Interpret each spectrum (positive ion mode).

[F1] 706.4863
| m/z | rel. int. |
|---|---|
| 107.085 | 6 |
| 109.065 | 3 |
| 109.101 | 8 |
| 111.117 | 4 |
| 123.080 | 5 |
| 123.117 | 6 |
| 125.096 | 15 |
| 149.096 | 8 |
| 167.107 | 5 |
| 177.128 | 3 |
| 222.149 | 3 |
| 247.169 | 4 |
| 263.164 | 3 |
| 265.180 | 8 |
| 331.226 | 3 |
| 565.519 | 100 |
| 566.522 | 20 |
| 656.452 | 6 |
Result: Small ions: 149.096 C10H13O+, 125.096 C8H13O+, 123.117 C9H15+, 123.080 C8H11O+, 109.101 C8H13+, 107.085 C8H11+. Formula: undetermined. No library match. Eluted at 7.9 min.

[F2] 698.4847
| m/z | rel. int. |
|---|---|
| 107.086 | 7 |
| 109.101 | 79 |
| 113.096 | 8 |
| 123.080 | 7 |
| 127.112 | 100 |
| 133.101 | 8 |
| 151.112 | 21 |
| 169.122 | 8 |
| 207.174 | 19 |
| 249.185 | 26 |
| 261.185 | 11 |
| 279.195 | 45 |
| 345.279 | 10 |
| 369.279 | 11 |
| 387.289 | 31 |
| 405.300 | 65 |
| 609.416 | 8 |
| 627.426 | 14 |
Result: Small ions: 169.122 C10H17O2+, 151.112 C10H15O+, 133.101 C10H13+, 127.112 C8H15O+, 123.080 C8H11O+, 113.096 C7H13O+, 109.101 C8H13+, 107.086 C8H11+. Ranked ion formulas (unconfirmed): C38H68NO10+, score 0.32. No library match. Eluted at 7.8 min.

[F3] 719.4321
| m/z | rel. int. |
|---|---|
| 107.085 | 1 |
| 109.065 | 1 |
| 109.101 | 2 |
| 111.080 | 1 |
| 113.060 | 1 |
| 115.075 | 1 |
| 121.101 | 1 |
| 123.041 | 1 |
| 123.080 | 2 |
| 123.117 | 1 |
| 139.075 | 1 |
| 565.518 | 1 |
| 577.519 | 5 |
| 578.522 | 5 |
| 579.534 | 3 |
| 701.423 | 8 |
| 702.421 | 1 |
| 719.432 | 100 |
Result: Likely formula C38H64O11 ([M+Na]+, ion C38H64NaO11+). This ion alone may not settle the call. Estimated probability 0.78. Eluted at 7.6 min.
Fragment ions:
- m/z 719.432 C38H64NaO11+ precursor
- m/z 701.423 C38H62NaO10+ (loss of H2O)
- m/z 139.075 C8H11O2+
- m/z 123.117 C9H15+
- m/z 123.080 C8H11O+
- m/z 123.041 C5H8NaO2+
- m/z 121.101 C9H13+
- m/z 115.075 C6H11O2+
- m/z 113.060 C6H9O2+
- m/z 111.080 C7H11O+
- m/z 109.101 C8H13+
- m/z 109.065 C7H9O+
- m/z 107.085 C8H11+

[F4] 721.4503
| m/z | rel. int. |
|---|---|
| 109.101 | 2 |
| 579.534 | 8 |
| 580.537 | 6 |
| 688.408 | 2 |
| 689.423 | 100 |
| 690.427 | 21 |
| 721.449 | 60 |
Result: Best ion formula, uncertain: C38H66NaO11+. This scan alone may not settle the call. Estimated probability 0.82. Eluted at 7.9 min.
Fragment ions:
- m/z 721.449 C38H66NaO11+ precursor
- m/z 689.423 C37H62NaO10+ (loss of CH4O)

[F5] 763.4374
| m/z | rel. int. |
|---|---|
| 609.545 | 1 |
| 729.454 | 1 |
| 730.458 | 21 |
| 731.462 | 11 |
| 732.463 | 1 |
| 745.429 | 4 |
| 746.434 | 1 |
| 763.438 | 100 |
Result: Best ion formula, uncertain: C40H68KO11+. This ion alone may not settle the call. Eluted at 8.2 min.

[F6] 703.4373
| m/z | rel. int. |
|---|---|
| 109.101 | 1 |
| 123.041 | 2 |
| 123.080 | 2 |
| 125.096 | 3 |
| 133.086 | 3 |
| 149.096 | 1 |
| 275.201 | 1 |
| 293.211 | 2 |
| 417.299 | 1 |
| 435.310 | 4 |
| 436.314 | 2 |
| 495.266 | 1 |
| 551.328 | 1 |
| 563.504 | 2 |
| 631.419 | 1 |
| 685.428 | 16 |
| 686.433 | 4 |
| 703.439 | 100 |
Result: Precursor loses H2O to 685.428. Small ions: 149.096 C10H13O+, 133.086 C6H13O3+, 125.096 C8H13O+, 123.080 C8H11O+, 109.101 C8H13+. Commonly read as 133.086 (polyethylene glycol unit), though other structures fit. Formula: undetermined. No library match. Eluted at 8.0 min.

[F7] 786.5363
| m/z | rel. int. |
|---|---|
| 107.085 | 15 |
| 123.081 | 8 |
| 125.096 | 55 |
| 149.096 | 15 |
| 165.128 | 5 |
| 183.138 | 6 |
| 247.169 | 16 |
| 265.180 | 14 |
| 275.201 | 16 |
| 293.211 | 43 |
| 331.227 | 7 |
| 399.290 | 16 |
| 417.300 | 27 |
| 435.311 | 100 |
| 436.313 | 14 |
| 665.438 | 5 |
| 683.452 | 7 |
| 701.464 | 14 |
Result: Best ion formula, uncertain: C42H76NO12+. This ion alone may not settle the call. Estimated probability 0.81. Eluted at 7.7 min.
Fragment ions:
- m/z 701.464 C41H65O9+ (loss of CH11NO3)
- m/z 683.452 C41H63O8+
- m/z 435.311 C26H43O5+
- m/z 417.300 C26H41O4+
- m/z 399.290 C26H39O3+
- m/z 331.227 C21H31O3+
- m/z 293.211 C18H29O3+
- m/z 275.201 C18H27O2+
- m/z 265.180 C16H25O3+
- m/z 247.169 C16H23O2+
- m/z 183.138 C11H19O2+
- m/z 165.128 C11H17O+
- m/z 149.096 C10H13O+
- m/z 125.096 C8H13O+
- m/z 123.081 C8H11O+
- m/z 107.085 C8H11+

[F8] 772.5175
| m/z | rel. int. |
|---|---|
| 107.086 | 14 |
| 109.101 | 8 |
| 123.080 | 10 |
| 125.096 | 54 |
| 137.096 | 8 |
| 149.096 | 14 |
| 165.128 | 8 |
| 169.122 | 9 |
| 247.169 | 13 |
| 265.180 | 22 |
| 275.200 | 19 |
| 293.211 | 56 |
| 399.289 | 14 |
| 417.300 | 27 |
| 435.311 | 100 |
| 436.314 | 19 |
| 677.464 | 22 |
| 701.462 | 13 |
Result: Small ions: 169.122 C10H17O2+, 165.128 C11H17O+, 149.096 C10H13O+, 137.096 C9H13O+, 125.096 C8H13O+, 123.080 C8H11O+, 109.101 C8H13+, 107.086 C8H11+. Formula: undetermined. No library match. Eluted at 7.7 min.

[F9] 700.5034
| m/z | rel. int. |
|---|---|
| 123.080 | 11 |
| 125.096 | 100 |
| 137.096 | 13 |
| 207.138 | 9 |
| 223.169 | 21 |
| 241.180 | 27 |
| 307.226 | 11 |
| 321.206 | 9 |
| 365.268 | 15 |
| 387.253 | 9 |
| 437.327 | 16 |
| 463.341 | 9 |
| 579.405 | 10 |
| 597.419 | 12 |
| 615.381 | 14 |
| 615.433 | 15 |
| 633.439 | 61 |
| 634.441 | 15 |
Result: Small ions: 137.096 C9H13O+, 125.096 C8H13O+, 123.080 C8H11O+. Formula: undetermined. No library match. Eluted at 7.8 min.

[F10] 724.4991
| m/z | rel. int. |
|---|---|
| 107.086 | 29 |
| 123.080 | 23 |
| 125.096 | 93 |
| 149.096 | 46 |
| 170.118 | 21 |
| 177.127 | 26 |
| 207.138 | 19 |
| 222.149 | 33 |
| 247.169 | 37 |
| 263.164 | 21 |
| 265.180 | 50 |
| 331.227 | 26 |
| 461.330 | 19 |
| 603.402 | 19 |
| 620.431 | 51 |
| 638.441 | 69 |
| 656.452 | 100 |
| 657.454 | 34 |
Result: Best ion formula, uncertain: C40H70NO10+. Estimated probability 0.60. Eluted at 7.9 min.
Fragment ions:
- m/z 656.452 C39H62NO7+ (loss of CH8O3)
- m/z 638.441 C39H60NO6+ (loss of CH10O4)
- m/z 620.431 C39H58NO5+
- m/z 331.227 C21H31O3+
- m/z 265.180 C16H25O3+
- m/z 263.164 C16H23O3+
- m/z 247.169 C16H23O2+
- m/z 222.149 C13H20NO2+
- m/z 207.138 C13H19O2+
- m/z 177.127 C12H17O+
- m/z 170.118 C9H16NO2+
- m/z 149.096 C10H13O+
- m/z 125.096 C8H13O+
- m/z 123.080 C8H11O+
- m/z 107.086 C8H11+

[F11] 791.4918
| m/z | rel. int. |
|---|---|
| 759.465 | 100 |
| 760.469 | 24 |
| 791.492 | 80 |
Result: Best ion formula, uncertain: C42H72NaO12+. Estimated probability 0.83. Eluted at 7.7 min.
Fragment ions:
- m/z 791.492 C42H72NaO12+ precursor
- m/z 759.465 C41H68NaO11+ (loss of CH4O)

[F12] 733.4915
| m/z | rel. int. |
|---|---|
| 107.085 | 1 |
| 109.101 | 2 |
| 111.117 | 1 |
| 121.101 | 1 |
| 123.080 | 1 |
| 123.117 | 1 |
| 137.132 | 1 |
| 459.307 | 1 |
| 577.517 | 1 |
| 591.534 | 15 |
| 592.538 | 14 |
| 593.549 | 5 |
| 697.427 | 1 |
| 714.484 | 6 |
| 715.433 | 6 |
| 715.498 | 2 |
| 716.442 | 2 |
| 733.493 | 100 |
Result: Small ions: 137.132 C10H17+, 123.117 C9H15+, 123.080 C8H11O+, 121.101 C9H13+, 111.117 C8H15+, 109.101 C8H13+. Formula: undetermined. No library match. Eluted at 8.1 min.

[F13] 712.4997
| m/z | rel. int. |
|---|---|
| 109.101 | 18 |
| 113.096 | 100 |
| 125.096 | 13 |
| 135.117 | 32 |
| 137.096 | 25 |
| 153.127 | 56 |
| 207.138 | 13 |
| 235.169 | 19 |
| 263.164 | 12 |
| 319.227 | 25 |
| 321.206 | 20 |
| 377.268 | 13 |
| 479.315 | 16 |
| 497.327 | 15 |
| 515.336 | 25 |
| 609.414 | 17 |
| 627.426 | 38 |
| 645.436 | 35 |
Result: Likely formula C39H66O10 ([M+NH4]+, ion C39H70NO10+). This scan alone may not settle the call. Estimated probability 0.91. Eluted at 8.0 min.
Fragment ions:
- m/z 645.436 C38H61O8+ (loss of CH9NO2)
- m/z 627.426 C38H59O7+ (loss of CH11NO3)
- m/z 609.414 C38H57O6+
- m/z 377.268 C23H37O4+
- m/z 321.206 C19H29O4+
- m/z 319.227 C20H31O3+
- m/z 263.164 C16H23O3+
- m/z 235.169 C15H23O2+
- m/z 207.138 C13H19O2+
- m/z 153.127 C10H17O+
- m/z 137.096 C9H13O+
- m/z 135.117 C10H15+
- m/z 125.096 C8H13O+
- m/z 113.096 C7H13O+
- m/z 109.101 C8H13+

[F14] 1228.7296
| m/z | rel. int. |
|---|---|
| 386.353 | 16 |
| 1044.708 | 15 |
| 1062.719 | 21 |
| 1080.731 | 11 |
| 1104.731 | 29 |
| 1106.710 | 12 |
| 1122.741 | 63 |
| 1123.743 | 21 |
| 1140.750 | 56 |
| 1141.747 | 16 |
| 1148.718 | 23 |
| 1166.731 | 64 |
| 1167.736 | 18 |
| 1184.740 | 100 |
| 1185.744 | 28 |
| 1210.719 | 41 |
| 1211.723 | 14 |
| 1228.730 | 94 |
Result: Tentatively Niphimycin E, CNC(=N)NCCCC=CCCCC(C)CC(C)C1OC(=O)C(C)C(O)C=CC(C)C(O)CC(O)C(C)C(O)CCC(C)C(OC(=O)CC(=O)O)CC2(O)OC(CC(OC(=O)CC(=O)O)CC(O)CC(O)C(C)C(O)C=CC=CC1C)CC(O)C2O or a related isomer (C62H105N3O21, [M+H]+). Likely class: Carboxylic acids and derivatives. Estimated probability 0.51. Eluted at 8.1 min.
Fragment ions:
- m/z 1228.730 C62H106N3O21+ precursor
- m/z 1210.719 C62H104N3O20+ (loss of H2O)
- m/z 1184.740 C61H106N3O19+ (loss of CO2)
- m/z 1166.731 C61H104N3O18+ (loss of CH2O3)
- m/z 1148.718 C61H102N3O17+ (loss of CH4O4)
- m/z 1140.750 C60H106N3O17+ (loss of C2O4)
- m/z 1122.741 C60H104N3O16+
- m/z 1106.710 C59H100N3O16+
- m/z 1104.731 C60H102N3O15+
- m/z 1080.731 C58H102N3O15+
- m/z 1062.719 C58H100N3O14+
- m/z 1044.708 C58H98N3O13+
- m/z 386.353 C25H44N3+
Possible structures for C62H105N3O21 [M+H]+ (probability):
- 16% 19-O-malonylniphimycin, CNC(=N)NCCCC=CCCCC(C)CC(C)C1OC(=O)C(C)C(O)C=CC(C)C(O)CC(O)C(C)C(O)CCC(C)C(O)CC2(O)OC(CC(OC(=O)CC(=O)O)CC(O)CC(O)C(C)C(O)C=CC=CC1C)CC(OC(=O)CC(=O)O)C2O
- 9% Niphimycin D, CN=C(N)NCCCC=CCCCC(C)CC(C)C1OC(=O)C(C)C(O)C=CC(C)C(O)CC(O)C(C)C(O)CCC(C)C(O)CC2(O)OC(CC(O)CC(OC(=O)CC(=O)O)CC(O)C(C)C(O)C=CC=CC1C)CC(OC(=O)CC(=O)O)C2O
- 4% Niphimycin E, CNC(=N)NCCCC=CCCCC(C)CC(C)C1OC(=O)C(C)C(O)C=CC(C)C(O)CC(O)C(C)C(O)CCC(C)C(OC(=O)CC(=O)O)CC2(O)OC(CC(OC(=O)CC(=O)O)CC(O)CC(O)C(C)C(O)C=CC=CC1C)CC(O)C2O
- 3% CNC(=N)NCCCC=CCCCC(C)CC(C)C1OC(=O)C(C)C(O)C=CC(C)C(O)CC(O)C(C)C(O)CCC(C)C(O)CC2(O)OC(CC(OC(=O)CC(=O)O)CC(O)CC(O)C(C)C(O)C=CC=CC1C)CC(O)C2OC(=O)CC(=O)O
- 68% other

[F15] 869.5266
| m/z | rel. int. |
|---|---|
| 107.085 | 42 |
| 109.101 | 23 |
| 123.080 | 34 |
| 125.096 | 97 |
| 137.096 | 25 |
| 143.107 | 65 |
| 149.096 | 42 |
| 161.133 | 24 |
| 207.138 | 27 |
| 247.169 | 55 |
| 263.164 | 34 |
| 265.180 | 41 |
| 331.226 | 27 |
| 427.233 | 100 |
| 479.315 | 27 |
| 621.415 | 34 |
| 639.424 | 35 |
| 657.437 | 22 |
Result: Small ions: 161.133 C12H17+, 149.096 C10H13O+, 143.107 C8H15O2+, 137.096 C9H13O+, 125.096 C8H13O+, 123.080 C8H11O+, 109.101 C8H13+, 107.085 C8H11+. Formula: undetermined. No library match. Eluted at 7.7 min.

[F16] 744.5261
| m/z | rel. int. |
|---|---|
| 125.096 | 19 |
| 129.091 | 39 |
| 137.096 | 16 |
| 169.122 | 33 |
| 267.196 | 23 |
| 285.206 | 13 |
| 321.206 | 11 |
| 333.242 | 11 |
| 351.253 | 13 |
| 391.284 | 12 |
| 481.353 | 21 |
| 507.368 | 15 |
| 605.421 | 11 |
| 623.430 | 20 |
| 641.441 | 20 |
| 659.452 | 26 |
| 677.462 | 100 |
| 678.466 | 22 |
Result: Ranked ion formulas (unconfirmed): C40H74NO11+, score 0.56. Assuming C40H74NO11+: fragment formulas: 677.462 C39H65O9+, 659.452 C39H63O8+, 641.441 C39H61O7+, 507.368 C30H51O6+, 481.353 C28H49O6+, 391.284 C24H39O4+, 351.253 C21H35O4+, 333.242 C21H33O3+, 321.206 C19H29O4+, 285.206 C16H29O4+, 267.196 C16H27O3+, 169.122 C10H17O2+, 137.096 C9H13O+, 129.091 C7H13O2+, 125.096 C8H13O+. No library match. Eluted at 7.7 min.

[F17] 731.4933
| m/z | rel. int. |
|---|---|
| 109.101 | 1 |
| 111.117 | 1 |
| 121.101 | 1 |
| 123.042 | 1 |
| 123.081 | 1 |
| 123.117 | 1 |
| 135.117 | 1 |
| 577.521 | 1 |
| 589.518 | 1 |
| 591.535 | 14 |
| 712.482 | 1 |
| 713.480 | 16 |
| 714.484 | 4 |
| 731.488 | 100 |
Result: Small ions: 123.117 C9H15+, 123.081 C8H11O+, 109.101 C8H13+. Ranked ion formulas (unconfirmed): C38H68N4NaO8+, score 0.10. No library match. Eluted at 8.2 min.

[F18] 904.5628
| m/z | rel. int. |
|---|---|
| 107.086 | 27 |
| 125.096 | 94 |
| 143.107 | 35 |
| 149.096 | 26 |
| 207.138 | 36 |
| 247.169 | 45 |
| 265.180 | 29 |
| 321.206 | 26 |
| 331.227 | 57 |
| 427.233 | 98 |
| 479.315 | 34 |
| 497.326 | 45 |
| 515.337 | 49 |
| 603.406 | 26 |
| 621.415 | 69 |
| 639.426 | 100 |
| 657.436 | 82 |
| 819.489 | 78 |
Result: Best ion formula, uncertain: C46H82NO16+. Estimated probability 0.58. Eluted at 7.7 min.
Fragment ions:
- m/z 819.489 C45H71O13+ (loss of CH11NO3)
- m/z 497.326 C31H45O5+
- m/z 479.315 C31H43O4+
- m/z 427.233 C22H35O8+
- m/z 331.227 C21H31O3+
- m/z 321.206 C19H29O4+
- m/z 265.180 C16H25O3+
- m/z 247.169 C16H23O2+
- m/z 207.138 C13H19O2+
- m/z 149.096 C10H13O+
- m/z 143.107 C8H15O2+
- m/z 125.096 C8H13O+
- m/z 107.086 C8H11+

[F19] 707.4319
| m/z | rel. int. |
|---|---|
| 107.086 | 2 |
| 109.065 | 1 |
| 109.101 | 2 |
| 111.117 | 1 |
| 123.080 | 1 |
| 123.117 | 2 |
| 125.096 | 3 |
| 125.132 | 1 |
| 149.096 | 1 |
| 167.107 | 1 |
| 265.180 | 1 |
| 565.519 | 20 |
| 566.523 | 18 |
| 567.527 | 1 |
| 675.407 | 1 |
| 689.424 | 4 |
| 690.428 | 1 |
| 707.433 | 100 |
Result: Best ion formula, uncertain: C37H64NaO11+. This ion alone may not settle the call. Eluted at 7.8 min.

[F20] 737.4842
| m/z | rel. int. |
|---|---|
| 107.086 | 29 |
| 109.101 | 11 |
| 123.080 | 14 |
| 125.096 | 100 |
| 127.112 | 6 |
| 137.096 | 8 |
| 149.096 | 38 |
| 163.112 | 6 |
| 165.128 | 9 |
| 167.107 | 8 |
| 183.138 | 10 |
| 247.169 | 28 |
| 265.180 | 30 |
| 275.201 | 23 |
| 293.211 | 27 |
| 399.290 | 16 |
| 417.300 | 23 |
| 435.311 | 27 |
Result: Small ions: 167.107 C10H15O2+, 165.128 C11H17O+, 163.112 C11H15O+, 149.096 C10H13O+, 137.096 C9H13O+, 127.112 C8H15O+, 125.096 C8H13O+, 123.080 C8H11O+, 109.101 C8H13+, 107.086 C8H11+. Ranked ion formulas (unconfirmed): C41H69O11+, score 0.27; C42H65N4O7+, score 0.09. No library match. Eluted at 7.7 min.

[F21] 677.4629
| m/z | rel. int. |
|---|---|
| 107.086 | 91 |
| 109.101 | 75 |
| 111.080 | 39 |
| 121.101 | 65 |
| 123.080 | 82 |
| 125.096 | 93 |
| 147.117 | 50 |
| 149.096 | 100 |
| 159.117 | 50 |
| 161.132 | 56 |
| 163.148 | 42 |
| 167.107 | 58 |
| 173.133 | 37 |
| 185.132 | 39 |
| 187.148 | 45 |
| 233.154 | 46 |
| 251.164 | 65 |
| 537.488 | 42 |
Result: Small ions: 173.133 C13H17+, 167.107 C10H15O2+, 163.148 C12H19+, 161.132 C12H17+, 159.117 C12H15+, 149.096 C10H13O+, 147.117 C11H15+, 125.096 C8H13O+, 123.080 C8H11O+, 121.101 C9H13+, 111.080 C7H11O+, 109.101 C8H13+, 107.086 C8H11+. Ranked ion formulas (unconfirmed): C39H65O9+, score 0.49. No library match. Eluted at 7.6 min.

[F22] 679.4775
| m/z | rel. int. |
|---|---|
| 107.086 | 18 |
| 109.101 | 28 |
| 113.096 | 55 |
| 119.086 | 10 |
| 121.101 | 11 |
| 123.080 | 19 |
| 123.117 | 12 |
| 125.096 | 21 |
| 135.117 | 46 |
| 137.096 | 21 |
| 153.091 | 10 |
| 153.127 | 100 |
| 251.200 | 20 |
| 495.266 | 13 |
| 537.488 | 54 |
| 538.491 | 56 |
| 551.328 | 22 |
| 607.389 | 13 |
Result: Small ions: 153.127 C10H17O+, 137.096 C9H13O+, 135.117 C10H15+, 125.096 C8H13O+, 123.117 C9H15+, 123.080 C8H11O+, 121.101 C9H13+, 119.086 C9H11+, 113.096 C7H13O+, 109.101 C8H13+, 107.086 C8H11+. Formula: undetermined. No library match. Eluted at 8.1 min.

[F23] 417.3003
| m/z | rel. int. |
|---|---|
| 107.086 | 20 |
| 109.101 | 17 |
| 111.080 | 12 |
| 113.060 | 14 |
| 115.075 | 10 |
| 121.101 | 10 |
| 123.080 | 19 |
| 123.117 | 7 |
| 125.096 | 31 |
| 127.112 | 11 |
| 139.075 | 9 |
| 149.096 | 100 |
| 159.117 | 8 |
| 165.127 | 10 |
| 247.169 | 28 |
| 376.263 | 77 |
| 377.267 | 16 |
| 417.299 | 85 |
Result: The ion is C26H41O4+. This scan alone may not settle the call. Estimated probability 0.93. Eluted at 7.9 min.
Fragment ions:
- m/z 417.299 C26H41O4+ precursor
- m/z 247.169 C16H23O2+
- m/z 165.127 C11H17O+
- m/z 159.117 C12H15+
- m/z 149.096 C10H13O+
- m/z 139.075 C8H11O2+
- m/z 127.112 C8H15O+
- m/z 125.096 C8H13O+
- m/z 123.117 C9H15+
- m/z 123.080 C8H11O+
- m/z 121.101 C9H13+
- m/z 115.075 C6H11O2+
- m/z 113.060 C6H9O2+
- m/z 111.080 C7H11O+
- m/z 109.101 C8H13+
- m/z 107.086 C8H11+

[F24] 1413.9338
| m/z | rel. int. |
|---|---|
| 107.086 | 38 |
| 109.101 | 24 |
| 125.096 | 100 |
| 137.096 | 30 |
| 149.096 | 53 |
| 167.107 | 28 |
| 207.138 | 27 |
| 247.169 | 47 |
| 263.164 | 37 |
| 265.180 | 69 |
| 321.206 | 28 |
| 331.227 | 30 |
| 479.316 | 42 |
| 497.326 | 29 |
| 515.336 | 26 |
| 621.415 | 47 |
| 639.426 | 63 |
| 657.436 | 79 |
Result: Small ions: 167.107 C10H15O2+, 149.096 C10H13O+, 137.096 C9H13O+, 125.096 C8H13O+, 109.101 C8H13+, 107.086 C8H11+. Formula: undetermined. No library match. Eluted at 8.2 min.

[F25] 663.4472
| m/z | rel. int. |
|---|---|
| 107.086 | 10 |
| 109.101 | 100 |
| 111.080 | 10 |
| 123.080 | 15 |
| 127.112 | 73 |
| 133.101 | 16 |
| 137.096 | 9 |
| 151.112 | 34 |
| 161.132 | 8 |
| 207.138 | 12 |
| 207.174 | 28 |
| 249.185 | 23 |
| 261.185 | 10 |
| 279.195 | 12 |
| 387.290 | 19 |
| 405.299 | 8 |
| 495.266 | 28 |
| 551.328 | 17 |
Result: Small ions: 161.132 C12H17+, 151.112 C10H15O+, 137.096 C9H13O+, 133.101 C10H13+, 127.112 C8H15O+, 123.080 C8H11O+, 111.080 C7H11O+, 109.101 C8H13+, 107.086 C8H11+. Ranked ion formulas (unconfirmed): C38H63O9+, score 0.34. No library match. Eluted at 7.8 min.

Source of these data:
Sample origin: Streptomyces sp.
Mass spectrometer: Q Exactive
Preparation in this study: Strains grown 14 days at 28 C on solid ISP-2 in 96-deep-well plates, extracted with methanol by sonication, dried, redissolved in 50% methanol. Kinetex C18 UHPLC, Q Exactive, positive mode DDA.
Time: 14 days
Material: culture extract
Medium: ISP-2 agar
Extract: methanol
Method: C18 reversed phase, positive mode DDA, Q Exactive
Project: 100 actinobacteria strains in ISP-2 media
